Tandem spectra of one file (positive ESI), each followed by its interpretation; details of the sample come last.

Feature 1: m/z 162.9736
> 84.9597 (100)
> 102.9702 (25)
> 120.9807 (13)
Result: Likely inorganic or metal-containing ion. Confidence 0.80. Eluted at 0.9 min.

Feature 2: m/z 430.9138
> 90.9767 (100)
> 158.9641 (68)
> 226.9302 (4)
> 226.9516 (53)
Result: Probably not a sample metabolite as such: salt cluster ion, C6H6O12Na7+. Confidence 0.84. Eluted at 18.7 min.

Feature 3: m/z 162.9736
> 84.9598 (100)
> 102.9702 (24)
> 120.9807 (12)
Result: Likely inorganic or metal-containing ion. Confidence 0.80. Eluted at 1.5 min.

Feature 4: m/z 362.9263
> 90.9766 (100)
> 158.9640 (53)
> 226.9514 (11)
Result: Probably not a sample metabolite as such: salt cluster ion, C5H5O10Na6+. Confidence 0.94. Eluted at 18.8 min.

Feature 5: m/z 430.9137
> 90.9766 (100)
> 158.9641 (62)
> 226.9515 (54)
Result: Probably not a sample metabolite as such: salt cluster ion, C6H6O12Na7+. Confidence 0.84. Eluted at 18.4 min.

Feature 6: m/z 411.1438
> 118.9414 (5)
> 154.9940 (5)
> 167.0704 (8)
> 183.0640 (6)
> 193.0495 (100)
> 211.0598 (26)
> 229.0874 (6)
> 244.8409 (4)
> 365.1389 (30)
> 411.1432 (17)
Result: Tentatively Tephrosin, COc1cc2c(cc1OC)C1(O)C(=O)c3ccc4c(c3OC1CO2)C=CC(C)(C)O4 (C23H22O7, [M+H]+). Class: Isoflavonoids. Confidence 0.55. Eluted at 8.6 min.
Fragment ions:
- 411.1432 = C23H23O7+ (precursor)
- 365.1389 = C22H21O5+
- 211.0598 = C10H11O5+
- 193.0495 = C10H9O4+
- 167.0704 = C9H11O3+
Candidates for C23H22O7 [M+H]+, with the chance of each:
- 0.55 Tephrosin, COc1cc2c(cc1OC)C1(O)C(=O)c3ccc4c(c3OC1CO2)C=CC(C)(C)O4
- 0.19 [IIN-based: Match], C=C(C)C1Cc2c(ccc3c2OC2COc4cc(OC)c(OC)cc4C2(O)C3=O)O1
- 0.10 COc1cc2c(cc1OC)C1(O)C(=O)c3ccc4c(c3OC1CO2)C(C)(C)C=CO4
- 0.09 Sarcolobine, COc1cc2c(cc1OC)C1(O)C(=O)c3ccc4c(c3OC1CO2)C1C(O4)C1(C)C
- 0.07 not listed

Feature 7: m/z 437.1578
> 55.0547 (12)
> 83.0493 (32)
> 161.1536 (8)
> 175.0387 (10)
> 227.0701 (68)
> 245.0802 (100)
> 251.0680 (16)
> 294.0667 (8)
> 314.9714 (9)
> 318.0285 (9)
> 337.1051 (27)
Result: Tentatively CC(C)=CC(=O)OC1c2c(ccc3ccc(=O)oc23)OC(C)(C)C1OC(=O)C(C)C or a related isomer (C23H26O7, [M+Na]+). Class: Coumarins and derivatives. Confidence 0.52. Eluted at 13.3 min.
Fragment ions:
- 337.1051 = C18H18NaO5+
- 251.0680 = C14H12NaO3+
- 245.0802 = C14H13O4+
- 227.0701 = C14H11O3+
- 175.0387 = C10H7O3+
- 83.0493 = C5H7O+
- 55.0547 = C4H7+
Candidates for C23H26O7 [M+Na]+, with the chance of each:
- 0.21 CC(C)=CC(=O)OC1c2c(ccc3ccc(=O)oc23)OC(C)(C)C1OC(=O)C(C)C
- 0.08 CC(C)=CC(=O)OC1C(OC(=O)C(C)C)c2c(ccc3ccc(=O)oc23)OC1(C)C
- 0.05 CC=C(C)C(=O)OC1c2c(ccc3ccc(=O)oc23)OC(C)(C)C1OC(=O)C(C)C (in silico)
- 0.66 not listed

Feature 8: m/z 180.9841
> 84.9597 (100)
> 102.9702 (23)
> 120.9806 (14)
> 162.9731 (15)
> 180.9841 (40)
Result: Likely inorganic or metal-containing ion. Confidence 0.80. Eluted at 1.0 min.

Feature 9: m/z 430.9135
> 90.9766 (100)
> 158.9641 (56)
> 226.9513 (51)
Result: Probably not a sample metabolite as such: salt cluster ion, C6H6O12Na7+. Confidence 0.84. Eluted at 18.9 min.

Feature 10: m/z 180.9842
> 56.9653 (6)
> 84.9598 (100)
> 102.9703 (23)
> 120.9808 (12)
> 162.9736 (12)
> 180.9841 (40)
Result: Likely inorganic or metal-containing ion. Confidence 0.80. Eluted at 0.7 min.

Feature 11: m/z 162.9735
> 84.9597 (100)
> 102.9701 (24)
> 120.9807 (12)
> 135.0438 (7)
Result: Likely inorganic or metal-containing ion. Confidence 0.80. Eluted at 1.7 min.

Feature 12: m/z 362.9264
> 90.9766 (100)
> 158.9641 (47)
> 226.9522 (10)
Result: Probably not a sample metabolite as such: salt cluster ion, C5H5O10Na6+. Confidence 0.94. Eluted at 19.3 min.

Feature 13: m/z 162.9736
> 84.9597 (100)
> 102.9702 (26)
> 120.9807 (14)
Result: Likely inorganic or metal-containing ion. Confidence 0.80. Eluted at 1.2 min.

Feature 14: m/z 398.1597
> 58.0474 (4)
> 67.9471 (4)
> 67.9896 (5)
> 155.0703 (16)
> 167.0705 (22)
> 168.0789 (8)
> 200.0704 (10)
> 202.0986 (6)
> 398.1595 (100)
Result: Best ion formula, uncertain: C22H24NO6+. Confidence 0.66. Eluted at 10.4 min.
Fragment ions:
- 398.1595 = C22H24NO6+ (precursor)
- 202.0986 = C13H14O2+•
- 200.0704 = C12H10NO2+
- 168.0789 = C9H12O3+•
- 167.0705 = C9H11O3+
- 155.0703 = C8H11O3+
- 67.9896 = C3O2+•
Candidates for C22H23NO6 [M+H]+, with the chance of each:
- 0.50 COc1oc(C2CC(=CC(C)=Cc3ccc([N+](=O)[O-])cc3)CO2)c(C)c(=O)c1C
- 0.08 Mycolutein, COc1oc(C2CCC(=CC(C)=Cc3ccc([N+](=O)[O-])cc3)O2)c(C)c(=O)c1C
- 0.04 isoaureothine, COc1c(C)c(C2CC(=CC(C)=Cc3ccc([N+](=O)[O-])cc3)CO2)oc(=O)c1C
- 0.38 not listed

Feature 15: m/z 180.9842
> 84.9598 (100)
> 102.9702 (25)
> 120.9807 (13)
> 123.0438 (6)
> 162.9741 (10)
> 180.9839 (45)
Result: Likely inorganic or metal-containing ion. Confidence 0.80. Eluted at 1.2 min.

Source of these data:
MS platform: Q Exactive
Sample metadata: material: NIH natural products library pooled plates 8, 10, 18, 20, 28; method: ddMS2 collision energy 15 eV with in-source fragmentation; run type: standard
Dataset: IIN - Benchmarking dataset - NIH Natural Products - Dilutions and in-source fragmentation experiments
Tags: Benchmarking
Repository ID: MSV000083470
